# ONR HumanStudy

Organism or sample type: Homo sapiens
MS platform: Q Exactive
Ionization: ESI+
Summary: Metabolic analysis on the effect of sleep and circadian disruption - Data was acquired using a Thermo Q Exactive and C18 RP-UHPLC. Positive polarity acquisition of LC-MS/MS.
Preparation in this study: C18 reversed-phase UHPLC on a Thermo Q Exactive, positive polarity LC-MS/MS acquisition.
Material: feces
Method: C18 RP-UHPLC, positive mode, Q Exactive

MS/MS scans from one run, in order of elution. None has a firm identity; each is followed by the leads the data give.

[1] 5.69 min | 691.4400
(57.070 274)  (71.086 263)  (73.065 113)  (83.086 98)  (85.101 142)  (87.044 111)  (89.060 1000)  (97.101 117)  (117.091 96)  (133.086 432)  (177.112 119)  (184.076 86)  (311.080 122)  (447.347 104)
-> Best ion formula, uncertain: C37H64NaO10+.

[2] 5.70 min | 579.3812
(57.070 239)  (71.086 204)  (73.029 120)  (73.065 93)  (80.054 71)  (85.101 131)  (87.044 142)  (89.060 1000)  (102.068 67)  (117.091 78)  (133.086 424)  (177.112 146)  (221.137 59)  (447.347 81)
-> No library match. No formula scored well. By mass alone: 89.060 C4H9O2+, 87.044 C4H7O2+, 85.101 C6H13+, 71.086 C5H11+, 57.070 C4H9+.

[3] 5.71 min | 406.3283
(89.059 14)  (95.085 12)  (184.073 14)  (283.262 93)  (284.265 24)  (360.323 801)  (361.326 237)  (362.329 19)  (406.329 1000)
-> Best ion formula, uncertain: C25H44NO3+. A better scan would help confirm this. (p = 0.54).
Chance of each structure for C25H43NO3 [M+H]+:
2-amino-3-(4-hexadecoxyphenyl)propanoic acid, CCCCCCCCCCCCCCCCOc1ccc(CC(N)C(=O)O)cc1, p=9%
2-(hexadecylamino)-3-(4-hydroxyphenyl)propanoic acid, CCCCCCCCCCCCCCCCNC(Cc1ccc(O)cc1)C(=O)O, p=4%
something else, p=87%

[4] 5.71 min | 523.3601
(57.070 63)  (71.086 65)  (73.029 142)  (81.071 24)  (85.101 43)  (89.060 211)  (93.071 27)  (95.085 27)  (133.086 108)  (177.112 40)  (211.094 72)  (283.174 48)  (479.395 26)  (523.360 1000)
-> Best ion formula, uncertain: C28H52NaO7+.

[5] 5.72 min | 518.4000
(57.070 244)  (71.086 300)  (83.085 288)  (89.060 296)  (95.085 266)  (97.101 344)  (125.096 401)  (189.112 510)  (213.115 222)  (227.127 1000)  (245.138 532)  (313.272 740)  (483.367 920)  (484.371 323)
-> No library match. No formula scored well. By mass alone: 97.101 C7H13+, 95.085 C7H11+, 89.060 C4H9O2+, 83.085 C6H11+, 71.086 C5H11+.

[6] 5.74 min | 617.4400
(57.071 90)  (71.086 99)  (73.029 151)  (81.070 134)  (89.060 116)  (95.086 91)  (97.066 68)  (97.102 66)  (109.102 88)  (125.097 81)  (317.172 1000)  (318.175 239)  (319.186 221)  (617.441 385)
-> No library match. No formula scored well. By mass alone: 95.086 C7H11+, 89.060 C4H9O2+, 81.070 C6H9+, 73.029 C3H5O2+, 71.086 C5H11+.

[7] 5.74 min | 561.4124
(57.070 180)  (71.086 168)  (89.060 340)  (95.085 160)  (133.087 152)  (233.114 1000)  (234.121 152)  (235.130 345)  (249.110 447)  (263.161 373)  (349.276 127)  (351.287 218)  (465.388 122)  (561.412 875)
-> Best ion formula, uncertain: C32H58NaO6+. A better scan would help confirm this. (p = 0.71)

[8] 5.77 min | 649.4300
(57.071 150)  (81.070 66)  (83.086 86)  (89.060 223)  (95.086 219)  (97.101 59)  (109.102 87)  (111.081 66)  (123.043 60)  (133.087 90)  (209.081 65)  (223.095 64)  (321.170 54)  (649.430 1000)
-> Best ion formula, uncertain: C37H61O9+. (p = 0.51)
